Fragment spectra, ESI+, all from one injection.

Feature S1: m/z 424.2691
424.269 ... 1000 C23H38NO6+ precursor, 349.790 ... 27, 334.106 ... 25, 317.985 ... 27, 278.210 ... 37, 267.729 ... 26, 261.201 ... 35, 260.201 ... 479 C17H26NO+, 245.736 ... 27, 208.797 ... 29, 185.970 ... 30, 185.827 ... 34, 138.045 ... 27, 121.971 ... 26
ID: Best ion formula, uncertain: C23H38NO6+. This scan alone may not settle the call. Confidence 0.89. Retention time: 214 s.

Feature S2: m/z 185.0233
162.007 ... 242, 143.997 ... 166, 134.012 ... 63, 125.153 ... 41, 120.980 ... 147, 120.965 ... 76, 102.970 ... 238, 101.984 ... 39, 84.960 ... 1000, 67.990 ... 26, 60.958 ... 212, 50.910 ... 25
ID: Probably not a sample metabolite as such: calcium adduct ion, CaC5H9N2O3+. Confidence 0.93. Retention time: 255 s.

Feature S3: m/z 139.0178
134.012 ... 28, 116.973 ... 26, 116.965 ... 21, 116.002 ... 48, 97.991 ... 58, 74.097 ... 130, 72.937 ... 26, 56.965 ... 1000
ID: Reads as inorganic or metal-containing ion. Confidence 0.80. Retention time: 230 s.

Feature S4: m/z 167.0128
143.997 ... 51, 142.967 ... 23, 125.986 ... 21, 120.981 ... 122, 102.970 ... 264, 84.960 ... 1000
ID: Reads as inorganic or metal-containing ion. Confidence 0.80. Retention time: 249 s.

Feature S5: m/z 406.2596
406.258 ... 1000 C23H36NO5+ precursor, 342.378 ... 68, 260.201 ... 837 C17H26NO+, 213.082 ... 60, 195.975 ... 67, 156.828 ... 57, 138.063 ... 49, 135.926 ... 64, 127.939 ... 53
ID: Best ion formula, uncertain: C23H36NO5+. This scan alone may not settle the call. Confidence 0.73. Retention time: 237 s.

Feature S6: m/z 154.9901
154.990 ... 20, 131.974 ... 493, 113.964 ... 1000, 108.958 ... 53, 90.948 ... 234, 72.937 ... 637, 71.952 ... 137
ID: Reads as inorganic or metal-containing ion. Confidence 0.80. Retention time: 238 s.

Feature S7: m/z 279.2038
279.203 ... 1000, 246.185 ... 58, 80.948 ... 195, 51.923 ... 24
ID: Best ion formula, uncertain: C14H28N2NaO2+. This ion alone may not settle the call. Retention time: 247 s.

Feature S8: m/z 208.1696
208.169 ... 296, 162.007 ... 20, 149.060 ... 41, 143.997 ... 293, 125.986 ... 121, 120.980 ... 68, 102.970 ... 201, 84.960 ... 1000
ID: Best ion formula, uncertain: C13H22NO+. This scan alone may not settle the call. Some main peaks are unassigned, so the spectrum may be mixed. Retention time: 249 s.

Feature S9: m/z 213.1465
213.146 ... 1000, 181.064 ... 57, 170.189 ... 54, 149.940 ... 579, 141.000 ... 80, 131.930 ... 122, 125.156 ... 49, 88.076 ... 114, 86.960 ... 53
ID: Reads as inorganic or metal-containing ion. This scan alone may not settle the call. Confidence 0.78. Retention time: 242 s.

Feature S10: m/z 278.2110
278.210 ... 1000 C17H28NO2+ precursor, 260.200 ... 350 C17H26NO+ (H2O lost), 167.930 ... 43, 88.920 ... 31, 80.948 ... 297
ID: Ion C17H28NO2+, likely [M+H]+ of C17H27NO2; structure open. Confidence 0.73. Retention time: 227 s.

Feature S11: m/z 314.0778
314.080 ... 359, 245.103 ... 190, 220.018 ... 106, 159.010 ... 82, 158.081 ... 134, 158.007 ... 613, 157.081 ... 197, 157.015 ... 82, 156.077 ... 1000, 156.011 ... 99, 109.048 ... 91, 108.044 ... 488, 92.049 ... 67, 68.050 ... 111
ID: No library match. No formula scored well. Low-mass fragments fit 158.081 C7H12NO3+, 156.077 C6H10N3O2+, 108.044 C6H6NO+, 92.049 C6H6N+, 68.050 C4H6N+. Retention time: 219 s.

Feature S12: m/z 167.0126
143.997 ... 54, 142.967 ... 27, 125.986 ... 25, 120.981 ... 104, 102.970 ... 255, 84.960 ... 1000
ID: Probably not a sample metabolite as such: calcium adduct ion, CaC5H7N2O2+. Confidence 0.89. Retention time: 218 s.

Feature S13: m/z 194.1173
194.117 ... 1000 C11H16NO2+ precursor, 149.000 ... 15, 135.044 ... 692 C8H7O2+ (C3H9N lost), 130.989 ... 148, 129.979 ... 27, 112.978 ... 73, 111.968 ... 59, 107.049 ... 37 C7H7O+ (C4H9NO lost), 71.952 ... 313, 58.066 ... 209 C3H8N+
ID: Ion C11H16NO2+, likely [M]+ of C11H16NO2; structure open. Confidence 0.81. Retention time: 221 s.
Possible structures for C11H16NO2 [M]+ (probability): (4-carboxyphenyl)methyl-trimethylazanium, C[N+](C)(C)Cc1ccc(C(=O)O)cc1 (48%); (3-carboxyphenyl)methyl-trimethylazanium, C[N+](C)(C)Cc1cccc(C(=O)O)c1 (3%); not listed (49%)

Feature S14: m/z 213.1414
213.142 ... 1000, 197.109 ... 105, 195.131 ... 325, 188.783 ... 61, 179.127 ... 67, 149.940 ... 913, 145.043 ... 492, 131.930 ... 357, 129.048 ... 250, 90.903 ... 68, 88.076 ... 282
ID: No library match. No formula scored well. Losses from the precursor: H2O to 195.131. Retention time: 214 s.

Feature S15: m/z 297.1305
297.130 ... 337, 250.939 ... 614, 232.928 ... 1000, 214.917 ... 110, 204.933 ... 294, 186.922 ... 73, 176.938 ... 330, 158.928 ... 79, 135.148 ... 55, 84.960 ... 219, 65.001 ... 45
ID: Reads as inorganic or metal-containing ion. Confidence 0.80. Retention time: 212 s.

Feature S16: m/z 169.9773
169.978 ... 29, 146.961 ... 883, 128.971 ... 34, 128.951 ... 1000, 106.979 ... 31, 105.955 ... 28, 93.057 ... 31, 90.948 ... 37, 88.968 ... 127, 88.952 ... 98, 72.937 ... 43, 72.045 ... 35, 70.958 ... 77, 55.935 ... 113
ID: Reads as inorganic or metal-containing ion. Confidence 0.80. Retention time: 210 s.

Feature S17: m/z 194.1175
194.117 ... 1000 C11H16NO2+ precursor, 136.047 ... 29, 135.044 ... 640 C8H7O2+ (C3H9N lost), 130.989 ... 141, 129.979 ... 29, 112.978 ... 82, 111.968 ... 54, 107.049 ... 33 C7H7O+ (C4H9NO lost), 71.952 ... 338, 58.066 ... 196 C3H8N+
ID: Ion C11H16NO2+, likely [M]+ of C11H16NO2; structure open. Confidence 0.81. Retention time: 251 s.
Possible structures for C11H16NO2 [M]+ (probability): (4-carboxyphenyl)methyl-trimethylazanium, C[N+](C)(C)Cc1ccc(C(=O)O)cc1 (48%); (3-carboxyphenyl)methyl-trimethylazanium, C[N+](C)(C)Cc1cccc(C(=O)O)c1 (3%); not listed (49%)

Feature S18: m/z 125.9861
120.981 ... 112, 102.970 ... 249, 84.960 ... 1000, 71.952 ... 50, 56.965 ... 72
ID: Probably not a sample metabolite as such: calcium adduct ion, CaC3H4NO2+. Confidence 0.65. Retention time: 206 s.

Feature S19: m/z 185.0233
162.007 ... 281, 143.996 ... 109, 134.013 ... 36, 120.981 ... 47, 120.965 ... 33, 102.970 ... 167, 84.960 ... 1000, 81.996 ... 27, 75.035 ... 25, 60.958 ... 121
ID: Probably not a sample metabolite as such: calcium adduct ion, CaC5H9N2O3+. Confidence 0.93. Retention time: 224 s.

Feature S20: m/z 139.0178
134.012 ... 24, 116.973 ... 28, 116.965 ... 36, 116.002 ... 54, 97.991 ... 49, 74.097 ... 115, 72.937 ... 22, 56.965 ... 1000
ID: Reads as inorganic or metal-containing ion. Confidence 0.80. Retention time: 199 s.

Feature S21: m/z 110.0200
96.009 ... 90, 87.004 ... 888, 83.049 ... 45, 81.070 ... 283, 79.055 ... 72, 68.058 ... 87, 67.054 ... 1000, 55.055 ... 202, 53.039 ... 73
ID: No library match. No formula scored well. Retention time: 194 s.

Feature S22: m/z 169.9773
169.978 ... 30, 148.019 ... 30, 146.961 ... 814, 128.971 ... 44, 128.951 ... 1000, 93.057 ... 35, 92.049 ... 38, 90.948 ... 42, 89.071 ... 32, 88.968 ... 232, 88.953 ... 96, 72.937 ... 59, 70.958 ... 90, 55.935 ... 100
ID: Reads as inorganic or metal-containing ion. Confidence 0.80. Retention time: 246 s.

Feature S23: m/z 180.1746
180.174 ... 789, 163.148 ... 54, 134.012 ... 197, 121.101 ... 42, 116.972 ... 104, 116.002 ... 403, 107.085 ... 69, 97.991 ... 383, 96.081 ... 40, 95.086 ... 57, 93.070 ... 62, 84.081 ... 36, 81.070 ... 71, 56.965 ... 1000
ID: Ion formula C12H22N+; adduct and structure open. Possibly formed in the source. Some main peaks are unassigned, so the spectrum may be mixed. Retention time: 258 s.

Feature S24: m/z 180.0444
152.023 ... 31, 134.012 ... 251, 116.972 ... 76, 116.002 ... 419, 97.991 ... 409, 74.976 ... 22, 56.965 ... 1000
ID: Probably not a sample metabolite as such: calcium adduct ion, CaC6H10N3O+. Confidence 0.94. Retention time: 241 s.

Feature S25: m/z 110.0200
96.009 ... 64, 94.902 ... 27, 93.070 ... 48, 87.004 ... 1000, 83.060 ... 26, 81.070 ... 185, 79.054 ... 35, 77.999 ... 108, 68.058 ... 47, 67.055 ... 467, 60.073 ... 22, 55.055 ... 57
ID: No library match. No formula scored well. Retention time: 226 s.

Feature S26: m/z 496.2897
496.291 ... 1000 C26H42NO8+ precursor, 332.222 ... 480 C20H30NO3+, 319.095 ... 74, 316.680 ... 80, 300.197 ... 110, 272.200 ... 97 C18H26NO+, 199.018 ... 86, 89.060 ... 91 C4H9O2+, 56.071 ... 74
ID: Best ion formula, uncertain: C26H42NO8+. This scan alone may not settle the call. Confidence 0.70. Retention time: 216 s.

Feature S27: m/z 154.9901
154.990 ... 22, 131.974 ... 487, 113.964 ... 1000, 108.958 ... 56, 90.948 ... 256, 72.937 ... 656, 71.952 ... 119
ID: Reads as inorganic or metal-containing ion. Confidence 0.80. Retention time: 207 s.

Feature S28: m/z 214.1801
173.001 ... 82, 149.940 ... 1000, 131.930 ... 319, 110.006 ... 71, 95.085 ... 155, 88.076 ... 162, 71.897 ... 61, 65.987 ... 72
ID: Best ion formula, uncertain: C12H24NO2+. The call may need more than this one scan. Some main peaks are unassigned, so the spectrum may be mixed. Retention time: 258 s.

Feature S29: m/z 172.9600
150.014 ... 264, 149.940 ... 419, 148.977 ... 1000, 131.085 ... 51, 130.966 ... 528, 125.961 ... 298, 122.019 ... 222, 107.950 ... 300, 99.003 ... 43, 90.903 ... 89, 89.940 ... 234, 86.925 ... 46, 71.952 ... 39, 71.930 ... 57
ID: Reads as inorganic or metal-containing ion. Confidence 0.80. Retention time: 254 s.

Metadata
Mass spectrometer: Q Exactive
Run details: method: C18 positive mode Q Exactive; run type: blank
Study: ONR Primary - Human-Plasma
Keywords: GNPS, metabolomics, sleep, humans
